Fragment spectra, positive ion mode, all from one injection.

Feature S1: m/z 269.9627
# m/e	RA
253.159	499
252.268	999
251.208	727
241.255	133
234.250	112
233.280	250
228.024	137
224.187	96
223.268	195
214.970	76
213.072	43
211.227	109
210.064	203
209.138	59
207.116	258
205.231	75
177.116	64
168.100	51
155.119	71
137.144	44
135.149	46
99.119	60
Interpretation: Reads as inorganic or metal-containing ion. This scan alone may not settle the call. Eluted at 35.0 min.

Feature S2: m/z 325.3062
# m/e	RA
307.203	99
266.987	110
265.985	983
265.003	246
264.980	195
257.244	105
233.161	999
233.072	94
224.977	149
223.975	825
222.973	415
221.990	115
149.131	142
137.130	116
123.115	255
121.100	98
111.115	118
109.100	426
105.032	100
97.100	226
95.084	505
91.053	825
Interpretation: Mass differences fit C5H8 to 257.244. No formula scored well. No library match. Eluted at 35.1 min.

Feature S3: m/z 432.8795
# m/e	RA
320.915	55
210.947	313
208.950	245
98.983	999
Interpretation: Reads as inorganic or metal-containing ion. Eluted at 39.4 min.

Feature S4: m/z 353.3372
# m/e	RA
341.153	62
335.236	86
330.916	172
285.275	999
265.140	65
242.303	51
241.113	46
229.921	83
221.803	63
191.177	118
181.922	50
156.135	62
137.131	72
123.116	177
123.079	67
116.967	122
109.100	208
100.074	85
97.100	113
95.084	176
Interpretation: Mass differences fit C5H8 to 285.275. By mass alone: 97.100 C7H13+. No formula scored well. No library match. Eluted at 44.4 min.

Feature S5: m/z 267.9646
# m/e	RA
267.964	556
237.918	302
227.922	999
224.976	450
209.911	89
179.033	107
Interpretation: Reads as inorganic or metal-containing ion. Eluted at 36.5 min.

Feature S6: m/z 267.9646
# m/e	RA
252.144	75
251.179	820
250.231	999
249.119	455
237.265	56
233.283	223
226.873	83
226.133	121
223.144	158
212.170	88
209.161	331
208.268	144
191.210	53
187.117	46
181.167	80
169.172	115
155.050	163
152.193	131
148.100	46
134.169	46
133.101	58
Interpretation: Reads as inorganic or metal-containing ion. This scan alone may not settle the call. Eluted at 33.9 min.

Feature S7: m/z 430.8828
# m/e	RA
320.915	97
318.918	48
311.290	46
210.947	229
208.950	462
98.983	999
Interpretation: Reads as inorganic or metal-containing ion. Eluted at 40.1 min.

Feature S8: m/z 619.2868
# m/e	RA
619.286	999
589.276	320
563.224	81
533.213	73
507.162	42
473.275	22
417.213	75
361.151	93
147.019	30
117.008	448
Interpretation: Mass differences fit CH2O to 589.276, C4H8 to 563.224. Candidate ion formulas, none certain: C31H43N2O11+ (97% of fragment height). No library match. Eluted at 34.2 min.

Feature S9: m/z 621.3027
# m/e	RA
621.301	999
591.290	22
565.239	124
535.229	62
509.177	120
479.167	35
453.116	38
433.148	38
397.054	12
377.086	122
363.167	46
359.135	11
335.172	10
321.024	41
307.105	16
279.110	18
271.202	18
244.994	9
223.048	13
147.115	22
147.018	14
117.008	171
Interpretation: Mass differences fit CH2O to 591.290, C4H8 to 565.239. Candidate ion formulas, none certain: C31H45N2O11+ (93% of fragment height). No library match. Eluted at 40.1 min.

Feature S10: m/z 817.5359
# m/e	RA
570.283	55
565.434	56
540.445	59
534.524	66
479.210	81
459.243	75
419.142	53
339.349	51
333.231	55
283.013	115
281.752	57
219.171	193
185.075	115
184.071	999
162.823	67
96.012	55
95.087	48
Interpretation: Ion formula probably C42H78N2O11P+. This scan alone may not settle the call. Eluted at 39.7 min.

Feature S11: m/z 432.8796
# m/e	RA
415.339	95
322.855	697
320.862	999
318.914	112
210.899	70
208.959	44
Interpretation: Reads as inorganic or metal-containing ion. Eluted at 35.9 min.

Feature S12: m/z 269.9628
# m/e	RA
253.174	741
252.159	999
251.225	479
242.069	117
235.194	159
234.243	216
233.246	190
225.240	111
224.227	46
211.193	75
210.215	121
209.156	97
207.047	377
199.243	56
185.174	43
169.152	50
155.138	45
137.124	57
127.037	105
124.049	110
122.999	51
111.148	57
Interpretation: Reads as inorganic or metal-containing ion. This scan alone may not settle the call. Eluted at 36.1 min.

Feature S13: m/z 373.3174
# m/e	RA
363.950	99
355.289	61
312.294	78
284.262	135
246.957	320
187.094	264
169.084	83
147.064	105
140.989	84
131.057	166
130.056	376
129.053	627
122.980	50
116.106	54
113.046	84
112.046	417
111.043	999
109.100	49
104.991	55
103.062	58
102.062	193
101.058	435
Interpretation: Candidate ion formulas, none certain: C19H41N4O3+ (54% of fragment height). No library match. Eluted at 34.0 min.

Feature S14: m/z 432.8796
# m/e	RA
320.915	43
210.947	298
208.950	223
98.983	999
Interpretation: Reads as inorganic or metal-containing ion. Eluted at 40.4 min.

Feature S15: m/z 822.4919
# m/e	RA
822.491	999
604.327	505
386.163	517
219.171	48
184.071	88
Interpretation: Ion formula probably C42H74NNaO11P+. This ion alone may not settle the call. Eluted at 40.0 min.
Peaks:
- 822.491 precursor
- 604.327 C29H51NO10P+
- 219.171 C13H24NaO+

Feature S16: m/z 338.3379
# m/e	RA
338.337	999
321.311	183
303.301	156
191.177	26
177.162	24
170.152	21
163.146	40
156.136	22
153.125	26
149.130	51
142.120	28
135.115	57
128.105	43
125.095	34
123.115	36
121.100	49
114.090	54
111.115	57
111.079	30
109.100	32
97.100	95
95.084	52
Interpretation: Mass differences fit NH3 to 321.311, H2O + NH3 to 303.301. No formula scored well. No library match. Eluted at 41.4 min.

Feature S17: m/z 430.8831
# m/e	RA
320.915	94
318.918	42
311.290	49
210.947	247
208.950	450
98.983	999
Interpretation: Reads as inorganic or metal-containing ion. Eluted at 39.0 min.

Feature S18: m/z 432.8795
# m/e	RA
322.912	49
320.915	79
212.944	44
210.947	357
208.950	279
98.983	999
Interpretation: Reads as inorganic or metal-containing ion. Eluted at 34.8 min.

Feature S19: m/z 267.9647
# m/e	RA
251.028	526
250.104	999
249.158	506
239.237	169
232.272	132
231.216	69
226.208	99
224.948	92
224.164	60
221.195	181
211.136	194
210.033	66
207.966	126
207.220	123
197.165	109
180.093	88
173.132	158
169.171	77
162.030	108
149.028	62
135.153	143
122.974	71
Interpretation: Reads as inorganic or metal-containing ion. This scan alone may not settle the call. Eluted at 35.4 min.

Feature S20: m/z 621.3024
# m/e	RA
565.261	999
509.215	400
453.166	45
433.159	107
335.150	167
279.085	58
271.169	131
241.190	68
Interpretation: Candidate ion formulas, none certain: C31H45N2O11+ (88% of fragment height). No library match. Eluted at 38.0 min.

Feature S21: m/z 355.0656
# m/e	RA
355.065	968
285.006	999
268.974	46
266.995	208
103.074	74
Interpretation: Reads as siloxane background ion. Eluted at 41.2 min.

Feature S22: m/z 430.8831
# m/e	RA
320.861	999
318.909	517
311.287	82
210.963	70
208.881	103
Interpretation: Reads as inorganic or metal-containing ion. This scan alone may not settle the call. Eluted at 42.2 min.

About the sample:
Species: Homo sapiens
Acquired on: LTQ Orbitrap Velos
Time: 0 h
Strain: Calu-3
Method: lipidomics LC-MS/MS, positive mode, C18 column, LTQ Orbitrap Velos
Treatment: pandemic H1N1 influenza virus (Cal04)
Material: cultured lung cells, lipid extract
Extract: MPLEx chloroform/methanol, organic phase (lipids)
Study: Human Calu-3 cell lipidome response to H1N1
Repository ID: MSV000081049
